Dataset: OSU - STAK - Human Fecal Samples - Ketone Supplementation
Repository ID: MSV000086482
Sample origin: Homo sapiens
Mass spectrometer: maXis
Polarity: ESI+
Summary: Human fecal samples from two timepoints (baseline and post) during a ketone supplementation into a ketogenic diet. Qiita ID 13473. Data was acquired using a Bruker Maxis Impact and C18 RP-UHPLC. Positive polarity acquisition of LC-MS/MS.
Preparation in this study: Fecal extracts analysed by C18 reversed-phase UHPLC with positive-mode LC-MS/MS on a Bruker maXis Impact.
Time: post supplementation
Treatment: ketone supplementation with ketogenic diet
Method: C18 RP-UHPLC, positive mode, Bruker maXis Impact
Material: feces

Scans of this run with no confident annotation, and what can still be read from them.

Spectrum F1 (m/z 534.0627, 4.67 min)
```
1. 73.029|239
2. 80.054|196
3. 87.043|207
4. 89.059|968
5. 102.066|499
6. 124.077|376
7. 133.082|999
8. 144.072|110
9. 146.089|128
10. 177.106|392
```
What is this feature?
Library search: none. Formula: undetermined. By mass alone: 89.059 C4H9O2+, 87.043 C4H7O2+, 73.029 C3H5O2+. Often a marker: 89.059 (polyethylene glycol unit); isomers are possible.

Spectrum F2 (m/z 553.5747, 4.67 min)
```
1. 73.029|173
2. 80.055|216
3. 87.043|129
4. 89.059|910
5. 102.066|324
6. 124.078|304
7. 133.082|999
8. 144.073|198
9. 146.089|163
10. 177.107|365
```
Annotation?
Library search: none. Formula: undetermined. By mass alone: 89.059 C4H9O2+, 87.043 C4H7O2+, 73.029 C3H5O2+. Often a marker: 89.059 (polyethylene glycol unit); isomers are possible.

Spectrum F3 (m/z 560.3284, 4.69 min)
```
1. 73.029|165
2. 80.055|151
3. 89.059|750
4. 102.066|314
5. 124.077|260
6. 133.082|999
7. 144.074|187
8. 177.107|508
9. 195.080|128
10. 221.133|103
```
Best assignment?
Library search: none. Formula: undetermined. By mass alone: 89.059 C4H9O2+, 73.029 C3H5O2+. Often a marker: 89.059 (polyethylene glycol unit); isomers are possible.

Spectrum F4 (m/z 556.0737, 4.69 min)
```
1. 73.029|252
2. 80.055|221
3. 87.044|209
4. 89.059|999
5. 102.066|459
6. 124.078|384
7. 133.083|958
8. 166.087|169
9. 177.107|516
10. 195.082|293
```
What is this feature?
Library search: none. Formula: undetermined. By mass alone: 89.059 C4H9O2+, 87.044 C4H7O2+, 73.029 C3H5O2+. Often a marker: 89.059 (polyethylene glycol unit); isomers are possible.

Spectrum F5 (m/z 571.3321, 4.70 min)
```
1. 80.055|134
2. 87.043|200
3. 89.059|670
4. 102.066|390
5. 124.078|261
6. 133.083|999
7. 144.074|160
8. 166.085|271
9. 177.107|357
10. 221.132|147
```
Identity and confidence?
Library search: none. Formula: undetermined. By mass alone: 89.059 C4H9O2+, 87.043 C4H7O2+. Often a marker: 89.059 (polyethylene glycol unit); isomers are possible.

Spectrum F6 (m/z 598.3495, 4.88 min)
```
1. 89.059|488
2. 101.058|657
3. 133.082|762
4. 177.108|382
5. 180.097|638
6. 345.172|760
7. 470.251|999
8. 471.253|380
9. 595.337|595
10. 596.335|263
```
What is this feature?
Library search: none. Formula: undetermined. By mass alone: 89.059 C4H9O2+. Often a marker: 89.059 (polyethylene glycol unit); isomers are possible.

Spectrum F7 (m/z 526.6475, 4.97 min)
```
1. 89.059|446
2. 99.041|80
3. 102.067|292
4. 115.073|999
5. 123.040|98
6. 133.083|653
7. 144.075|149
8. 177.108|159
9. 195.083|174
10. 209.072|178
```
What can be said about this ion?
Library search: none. Formula: undetermined. By mass alone: 89.059 C4H9O2+. Often a marker: 89.059 (polyethylene glycol unit); isomers are possible.

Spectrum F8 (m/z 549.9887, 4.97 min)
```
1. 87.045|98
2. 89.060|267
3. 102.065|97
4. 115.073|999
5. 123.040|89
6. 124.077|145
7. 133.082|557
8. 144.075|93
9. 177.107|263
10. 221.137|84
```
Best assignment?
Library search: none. Formula: undetermined. By mass alone: 89.060 C4H9O2+, 87.045 C4H7O2+. Often a marker: 89.060 (polyethylene glycol unit); isomers are possible.

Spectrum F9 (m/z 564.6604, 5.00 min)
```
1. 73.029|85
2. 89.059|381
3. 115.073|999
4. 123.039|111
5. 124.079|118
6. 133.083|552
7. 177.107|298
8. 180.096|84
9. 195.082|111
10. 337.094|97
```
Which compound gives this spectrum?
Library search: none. Formula: undetermined. By mass alone: 89.059 C4H9O2+, 73.029 C3H5O2+. Often a marker: 89.059 (polyethylene glycol unit); isomers are possible.

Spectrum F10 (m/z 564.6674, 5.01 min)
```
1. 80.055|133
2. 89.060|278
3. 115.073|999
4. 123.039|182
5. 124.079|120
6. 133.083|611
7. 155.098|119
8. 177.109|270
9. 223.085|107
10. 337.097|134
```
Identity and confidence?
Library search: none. Formula: undetermined. By mass alone: 89.060 C4H9O2+. Often a marker: 89.060 (polyethylene glycol unit); isomers are possible.

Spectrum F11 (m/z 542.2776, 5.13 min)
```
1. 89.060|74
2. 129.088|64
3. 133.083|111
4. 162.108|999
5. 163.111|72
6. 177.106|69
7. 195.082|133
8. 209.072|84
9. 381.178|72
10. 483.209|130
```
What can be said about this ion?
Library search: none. Formula: undetermined. Mass differences fit C3H9N to 483.209. By mass alone: 89.060 C4H9O2+.

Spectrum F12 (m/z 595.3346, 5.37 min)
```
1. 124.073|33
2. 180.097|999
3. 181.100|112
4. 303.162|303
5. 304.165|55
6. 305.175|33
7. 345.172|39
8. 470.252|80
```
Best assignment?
Ion formula probably C33H45N4O6+. The selected precursor is its M+2 isotope peak.

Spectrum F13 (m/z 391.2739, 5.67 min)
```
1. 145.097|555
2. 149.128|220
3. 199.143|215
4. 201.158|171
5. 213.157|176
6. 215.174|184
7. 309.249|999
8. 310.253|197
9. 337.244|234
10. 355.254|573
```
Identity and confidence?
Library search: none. Formula: undetermined. Mass differences fit 2 H2O to 355.254, 3 H2O to 337.244.

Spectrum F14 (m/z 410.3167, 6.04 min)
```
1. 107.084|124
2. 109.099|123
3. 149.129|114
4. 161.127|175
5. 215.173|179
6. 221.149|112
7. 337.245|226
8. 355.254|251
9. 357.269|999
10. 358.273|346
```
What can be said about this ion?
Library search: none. Formula: undetermined.

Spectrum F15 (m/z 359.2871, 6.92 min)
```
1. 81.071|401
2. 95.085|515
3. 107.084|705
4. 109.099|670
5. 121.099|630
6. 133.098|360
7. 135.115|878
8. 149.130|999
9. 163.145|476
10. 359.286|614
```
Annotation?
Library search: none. Formula candidates: C19H39N2O4+ (78% of fragment height). By mass alone: 81.071 C6H9+.

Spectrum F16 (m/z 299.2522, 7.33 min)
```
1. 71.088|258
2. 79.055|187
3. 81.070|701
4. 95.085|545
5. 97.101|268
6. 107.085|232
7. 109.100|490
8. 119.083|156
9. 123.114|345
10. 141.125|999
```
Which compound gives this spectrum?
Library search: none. Formula: undetermined. By mass alone: 97.101 C7H13+, 81.070 C6H9+, 79.055 C6H7+.

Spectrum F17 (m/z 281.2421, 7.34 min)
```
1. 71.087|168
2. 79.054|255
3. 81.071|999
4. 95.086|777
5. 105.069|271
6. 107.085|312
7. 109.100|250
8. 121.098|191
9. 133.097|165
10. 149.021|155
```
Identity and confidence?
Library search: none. Formula: undetermined. By mass alone: 81.071 C6H9+, 71.087 C5H11+.

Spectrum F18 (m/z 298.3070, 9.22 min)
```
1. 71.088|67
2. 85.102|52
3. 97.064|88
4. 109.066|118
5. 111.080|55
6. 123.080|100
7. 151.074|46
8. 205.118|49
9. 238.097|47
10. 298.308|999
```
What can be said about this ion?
Ion formula probably C19H40NO+. A better scan would help confirm this.

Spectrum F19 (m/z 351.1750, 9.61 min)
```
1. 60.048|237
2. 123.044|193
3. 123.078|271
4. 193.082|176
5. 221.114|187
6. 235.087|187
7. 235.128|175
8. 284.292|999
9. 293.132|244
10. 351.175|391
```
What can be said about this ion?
Ion formula probably C17H28NaO6+. A better scan would help confirm this.

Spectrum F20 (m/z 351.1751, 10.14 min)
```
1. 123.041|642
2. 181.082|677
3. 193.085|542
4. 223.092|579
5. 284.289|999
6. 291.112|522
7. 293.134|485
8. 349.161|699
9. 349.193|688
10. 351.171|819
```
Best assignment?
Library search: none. Formula: undetermined.

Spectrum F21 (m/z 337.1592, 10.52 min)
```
1. 109.066|604 C7H9O+
2. 109.101|534 C8H13+
3. 123.080|668
4. 163.109|462 C9H16NaO+ (C7H10O5 lost)
5. 183.062|715 C7H12NaO4+ (C9H14O2 lost)
6. 191.065|473
7. 223.092|415
8. 277.131|424
9. 335.179|674
10. 337.160|999 precursor
```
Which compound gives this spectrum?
Ion formula probably C16H26NaO6+. A better scan would help confirm this.

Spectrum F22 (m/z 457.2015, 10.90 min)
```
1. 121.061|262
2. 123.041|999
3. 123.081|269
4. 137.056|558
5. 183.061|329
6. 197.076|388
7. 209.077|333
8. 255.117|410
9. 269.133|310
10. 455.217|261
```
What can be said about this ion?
Ion formula probably C20H34NaO10+. A better scan would help confirm this. Much of the strong signal is not assigned to this ion.

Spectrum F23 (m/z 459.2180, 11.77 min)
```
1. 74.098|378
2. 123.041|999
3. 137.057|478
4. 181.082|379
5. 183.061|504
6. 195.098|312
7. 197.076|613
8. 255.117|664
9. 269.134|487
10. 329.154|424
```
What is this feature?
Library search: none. Formula: undetermined. By mass alone: 74.098 C4H12N+.

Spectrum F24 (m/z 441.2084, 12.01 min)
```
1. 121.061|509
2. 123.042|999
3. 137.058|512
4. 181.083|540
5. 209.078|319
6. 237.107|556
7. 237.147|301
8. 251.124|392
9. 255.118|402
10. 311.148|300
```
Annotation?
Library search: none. Formula: undetermined.

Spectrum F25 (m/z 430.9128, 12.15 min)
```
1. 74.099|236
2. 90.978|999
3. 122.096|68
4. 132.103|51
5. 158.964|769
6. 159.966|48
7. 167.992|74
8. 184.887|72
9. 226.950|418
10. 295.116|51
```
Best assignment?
Likely inorganic or metal-containing ion.
